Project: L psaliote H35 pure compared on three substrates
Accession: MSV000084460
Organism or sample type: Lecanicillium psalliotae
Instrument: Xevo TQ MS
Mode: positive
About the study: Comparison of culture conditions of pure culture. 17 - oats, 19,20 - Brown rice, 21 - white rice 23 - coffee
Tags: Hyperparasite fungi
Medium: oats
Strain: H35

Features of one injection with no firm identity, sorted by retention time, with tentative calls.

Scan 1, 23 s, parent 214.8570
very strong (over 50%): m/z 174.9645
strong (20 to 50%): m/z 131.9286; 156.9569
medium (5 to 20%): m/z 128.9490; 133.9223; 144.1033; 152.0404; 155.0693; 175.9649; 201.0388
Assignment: Tentative composition C4HBrKOS+. Some main peaks are unassigned, so the spectrum may be mixed.

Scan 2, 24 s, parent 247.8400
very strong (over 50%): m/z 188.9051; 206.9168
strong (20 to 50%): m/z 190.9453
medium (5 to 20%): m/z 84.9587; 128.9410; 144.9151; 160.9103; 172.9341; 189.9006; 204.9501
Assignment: Reads as inorganic or metal-containing ion.

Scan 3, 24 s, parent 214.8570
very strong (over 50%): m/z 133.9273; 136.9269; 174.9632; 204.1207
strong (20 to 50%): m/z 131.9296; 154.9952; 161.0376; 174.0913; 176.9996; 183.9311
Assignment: Tentative composition C4HBrKOS+. Some main peaks are unassigned, so the spectrum may be mixed.

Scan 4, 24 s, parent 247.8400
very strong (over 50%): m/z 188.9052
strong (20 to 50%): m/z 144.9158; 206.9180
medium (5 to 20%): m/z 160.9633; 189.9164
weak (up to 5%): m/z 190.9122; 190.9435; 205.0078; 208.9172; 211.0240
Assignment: Reads as inorganic or metal-containing ion.

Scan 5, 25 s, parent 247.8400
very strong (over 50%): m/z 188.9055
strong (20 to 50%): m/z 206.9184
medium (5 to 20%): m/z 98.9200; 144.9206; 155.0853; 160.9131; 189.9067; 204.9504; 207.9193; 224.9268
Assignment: Reads as inorganic or metal-containing ion.

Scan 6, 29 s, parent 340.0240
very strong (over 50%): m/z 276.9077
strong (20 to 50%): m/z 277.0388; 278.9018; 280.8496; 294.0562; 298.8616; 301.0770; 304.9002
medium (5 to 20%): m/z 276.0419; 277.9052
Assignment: Reads as inorganic or metal-containing ion.

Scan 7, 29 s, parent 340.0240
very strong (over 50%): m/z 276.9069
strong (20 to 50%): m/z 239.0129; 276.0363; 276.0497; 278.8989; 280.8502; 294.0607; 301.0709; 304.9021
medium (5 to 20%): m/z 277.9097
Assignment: Reads as inorganic or metal-containing ion.

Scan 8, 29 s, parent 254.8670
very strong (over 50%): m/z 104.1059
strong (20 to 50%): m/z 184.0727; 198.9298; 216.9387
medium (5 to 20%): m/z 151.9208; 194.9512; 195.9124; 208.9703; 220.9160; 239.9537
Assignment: Reads as inorganic or metal-containing ion.

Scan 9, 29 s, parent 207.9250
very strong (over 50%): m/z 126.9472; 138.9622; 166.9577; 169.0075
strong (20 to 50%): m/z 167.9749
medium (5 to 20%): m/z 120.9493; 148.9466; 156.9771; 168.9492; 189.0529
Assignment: Reads as inorganic or metal-containing ion.

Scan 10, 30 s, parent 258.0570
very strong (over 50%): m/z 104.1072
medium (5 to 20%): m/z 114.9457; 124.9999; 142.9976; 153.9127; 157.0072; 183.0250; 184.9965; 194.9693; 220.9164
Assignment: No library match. No formula scored well.

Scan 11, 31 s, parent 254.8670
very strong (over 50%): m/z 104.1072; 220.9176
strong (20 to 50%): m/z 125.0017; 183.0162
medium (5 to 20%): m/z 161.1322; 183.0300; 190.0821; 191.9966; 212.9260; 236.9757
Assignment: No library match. No formula scored well.

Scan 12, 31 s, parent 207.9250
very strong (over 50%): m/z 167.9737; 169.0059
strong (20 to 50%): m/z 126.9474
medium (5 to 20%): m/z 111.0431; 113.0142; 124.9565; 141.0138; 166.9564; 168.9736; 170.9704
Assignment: Reads as inorganic or metal-containing ion. A better scan would help confirm this.

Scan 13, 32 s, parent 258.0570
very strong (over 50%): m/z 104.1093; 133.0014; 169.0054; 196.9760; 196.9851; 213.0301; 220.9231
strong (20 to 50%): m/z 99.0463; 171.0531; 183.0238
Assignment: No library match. No formula scored well. Mass differences fit C2H5NO2 to 183.0238.

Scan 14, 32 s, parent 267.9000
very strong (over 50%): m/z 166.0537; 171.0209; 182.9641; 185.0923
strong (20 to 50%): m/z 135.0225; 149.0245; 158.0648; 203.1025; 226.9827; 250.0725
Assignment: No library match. No formula scored well.

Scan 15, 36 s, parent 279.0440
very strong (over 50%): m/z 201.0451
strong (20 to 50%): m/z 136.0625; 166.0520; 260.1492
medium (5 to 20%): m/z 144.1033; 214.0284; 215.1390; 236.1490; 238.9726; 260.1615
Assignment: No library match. No formula scored well.

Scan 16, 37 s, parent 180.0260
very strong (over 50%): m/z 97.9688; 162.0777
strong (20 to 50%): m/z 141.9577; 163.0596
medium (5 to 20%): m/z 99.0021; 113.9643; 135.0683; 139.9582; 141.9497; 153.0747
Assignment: Reads as inorganic or metal-containing ion. A better scan would help confirm this.

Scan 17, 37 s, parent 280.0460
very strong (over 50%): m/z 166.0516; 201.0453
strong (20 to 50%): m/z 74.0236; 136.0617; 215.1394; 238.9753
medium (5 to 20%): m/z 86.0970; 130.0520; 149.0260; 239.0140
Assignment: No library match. No formula scored well. Fragments with one fitting formula: 74.0236 C2H4NO2+.

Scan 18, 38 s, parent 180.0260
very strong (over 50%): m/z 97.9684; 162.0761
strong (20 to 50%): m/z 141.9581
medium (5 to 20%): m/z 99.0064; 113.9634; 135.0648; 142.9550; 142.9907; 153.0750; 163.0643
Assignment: Reads as inorganic or metal-containing ion.

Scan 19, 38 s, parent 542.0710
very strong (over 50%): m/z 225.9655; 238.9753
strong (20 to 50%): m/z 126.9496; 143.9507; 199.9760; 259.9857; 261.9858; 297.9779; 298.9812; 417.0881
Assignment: Reads as inorganic or metal-containing ion.

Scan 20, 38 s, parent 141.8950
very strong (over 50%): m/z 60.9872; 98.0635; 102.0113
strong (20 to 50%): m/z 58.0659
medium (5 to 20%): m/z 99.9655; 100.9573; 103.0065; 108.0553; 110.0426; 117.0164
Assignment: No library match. No formula scored well.

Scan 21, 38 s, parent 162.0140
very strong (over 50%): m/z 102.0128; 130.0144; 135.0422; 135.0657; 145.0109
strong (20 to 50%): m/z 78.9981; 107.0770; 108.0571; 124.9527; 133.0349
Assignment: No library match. No formula scored well.

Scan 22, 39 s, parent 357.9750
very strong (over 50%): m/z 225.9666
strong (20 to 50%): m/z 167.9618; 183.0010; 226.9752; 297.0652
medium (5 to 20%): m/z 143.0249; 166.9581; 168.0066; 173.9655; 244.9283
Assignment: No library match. No formula scored well.

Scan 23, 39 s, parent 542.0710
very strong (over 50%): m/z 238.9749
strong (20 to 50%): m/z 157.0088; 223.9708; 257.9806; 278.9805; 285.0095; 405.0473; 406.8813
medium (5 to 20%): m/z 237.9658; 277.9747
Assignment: Reads as inorganic or metal-containing ion.

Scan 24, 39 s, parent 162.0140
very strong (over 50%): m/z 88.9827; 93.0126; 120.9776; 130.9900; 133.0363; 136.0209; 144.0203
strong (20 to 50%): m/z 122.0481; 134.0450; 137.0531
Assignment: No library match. No formula scored well.

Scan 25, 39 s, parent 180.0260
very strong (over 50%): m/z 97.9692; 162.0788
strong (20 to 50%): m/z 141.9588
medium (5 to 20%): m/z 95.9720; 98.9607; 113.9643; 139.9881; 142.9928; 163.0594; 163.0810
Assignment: Reads as inorganic or metal-containing ion.

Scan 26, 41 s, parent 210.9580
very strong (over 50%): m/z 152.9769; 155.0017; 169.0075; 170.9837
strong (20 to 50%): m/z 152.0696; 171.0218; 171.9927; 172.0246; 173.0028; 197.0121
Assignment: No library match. No formula scored well.

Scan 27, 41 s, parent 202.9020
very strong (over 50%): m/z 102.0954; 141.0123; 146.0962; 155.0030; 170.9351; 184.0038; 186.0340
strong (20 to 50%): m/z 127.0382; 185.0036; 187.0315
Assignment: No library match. No formula scored well.

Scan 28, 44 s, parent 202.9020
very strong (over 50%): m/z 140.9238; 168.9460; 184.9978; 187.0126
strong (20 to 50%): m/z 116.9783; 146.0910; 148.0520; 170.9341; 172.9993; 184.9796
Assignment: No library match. No formula scored well.

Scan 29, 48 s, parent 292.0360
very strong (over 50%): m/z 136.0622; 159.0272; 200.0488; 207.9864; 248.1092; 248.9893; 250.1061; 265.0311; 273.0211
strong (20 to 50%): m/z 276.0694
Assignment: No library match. No formula scored well. Fragments with one fitting formula: 136.0622 C5H6N5+.

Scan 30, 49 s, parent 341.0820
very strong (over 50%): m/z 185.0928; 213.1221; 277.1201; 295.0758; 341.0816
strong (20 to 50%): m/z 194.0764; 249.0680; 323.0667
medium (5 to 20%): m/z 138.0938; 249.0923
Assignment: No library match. Tentative formulas, best first: C14H17N2O6S+ (score 0.17, explains 48%). Mass differences fit CH2O2 to 295.0758.

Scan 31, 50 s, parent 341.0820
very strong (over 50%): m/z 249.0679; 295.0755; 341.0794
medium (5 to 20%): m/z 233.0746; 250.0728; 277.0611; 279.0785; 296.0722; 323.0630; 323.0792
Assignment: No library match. Tentative formulas, best first: C14H17N2O6S+ (score 0.31, explains 70%). Mass differences fit CH2O2 to 295.0755.

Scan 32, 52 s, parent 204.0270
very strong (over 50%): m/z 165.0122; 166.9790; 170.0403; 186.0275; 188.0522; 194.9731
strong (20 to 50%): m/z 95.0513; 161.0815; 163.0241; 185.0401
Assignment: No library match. No formula scored well. Mass differences fit H2S to 170.0403.

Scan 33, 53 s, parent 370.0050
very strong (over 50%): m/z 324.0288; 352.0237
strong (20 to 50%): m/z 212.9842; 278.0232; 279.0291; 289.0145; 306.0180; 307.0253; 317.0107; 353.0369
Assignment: Reads as iron adduct ion (FeC13H16NO6S+).

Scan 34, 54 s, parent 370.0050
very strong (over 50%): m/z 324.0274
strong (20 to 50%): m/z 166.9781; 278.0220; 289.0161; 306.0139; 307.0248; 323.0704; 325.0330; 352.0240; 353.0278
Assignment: Reads as iron adduct ion (FeC13H16NO6S+).
